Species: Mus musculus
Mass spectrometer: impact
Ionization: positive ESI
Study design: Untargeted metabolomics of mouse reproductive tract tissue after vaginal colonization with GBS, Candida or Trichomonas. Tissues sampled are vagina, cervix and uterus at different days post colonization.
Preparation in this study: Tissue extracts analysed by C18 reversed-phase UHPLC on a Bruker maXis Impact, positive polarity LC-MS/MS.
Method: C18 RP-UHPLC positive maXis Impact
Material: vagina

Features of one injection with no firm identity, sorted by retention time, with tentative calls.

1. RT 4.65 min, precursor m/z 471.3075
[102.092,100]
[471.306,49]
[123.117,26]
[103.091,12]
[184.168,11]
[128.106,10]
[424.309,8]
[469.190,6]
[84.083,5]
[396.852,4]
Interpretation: C24H43N2O7+; most likely C24H42N2O7 as [M+H]+. No structure assigned. (p = 0.79).
Annotated peaks: 102.092: C5H12NO+ | 123.117: C9H15+ | 128.106: C7H14NO+ | 471.306: C24H43N2O7+ precursor

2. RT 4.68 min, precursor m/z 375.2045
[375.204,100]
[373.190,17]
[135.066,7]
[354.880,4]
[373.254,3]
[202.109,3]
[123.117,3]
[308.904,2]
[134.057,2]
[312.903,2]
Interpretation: Best ion formula, uncertain: C24H27N2O2+. This scan alone may not settle the call.

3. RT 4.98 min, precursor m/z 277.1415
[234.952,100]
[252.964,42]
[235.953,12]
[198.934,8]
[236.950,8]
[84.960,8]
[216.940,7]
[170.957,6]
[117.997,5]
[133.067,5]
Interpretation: Reads as inorganic or metal-containing ion. (p = 0.80)

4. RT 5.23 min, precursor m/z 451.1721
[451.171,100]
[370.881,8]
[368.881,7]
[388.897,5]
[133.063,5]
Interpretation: Composition C24H28NaO7+; not identified further. This ion alone may not settle the call.

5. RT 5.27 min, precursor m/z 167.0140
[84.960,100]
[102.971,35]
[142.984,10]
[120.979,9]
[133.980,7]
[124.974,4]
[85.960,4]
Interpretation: Reads as inorganic or metal-containing ion. (p = 0.80)

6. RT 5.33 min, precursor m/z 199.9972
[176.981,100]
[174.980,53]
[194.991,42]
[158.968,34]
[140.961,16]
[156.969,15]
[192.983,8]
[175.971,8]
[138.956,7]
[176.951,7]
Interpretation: Reads as inorganic or metal-containing ion. (p = 0.80)

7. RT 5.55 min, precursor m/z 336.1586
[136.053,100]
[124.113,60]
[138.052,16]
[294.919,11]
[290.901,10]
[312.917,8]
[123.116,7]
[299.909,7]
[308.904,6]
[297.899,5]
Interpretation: Best ion formula, uncertain: C15H27ClNO5+. (p = 0.50).
Candidates for C15H26ClNO5 [M+H]+, with the chance of each: 0.15 CC1(C)CC(OC(=O)CCC(=O)O)CC(C)(C)N1OCCCl (in silico) | 0.85 something else
Annotated peaks: 123.116: C9H15+ | 124.113: C8H14N+ | 136.053: C5H11ClNO+

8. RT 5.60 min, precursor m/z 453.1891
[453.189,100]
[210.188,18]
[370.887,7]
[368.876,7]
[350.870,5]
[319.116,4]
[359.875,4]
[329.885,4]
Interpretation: Best ion formula, uncertain: C24H30NaO7+. This scan alone may not settle the call.
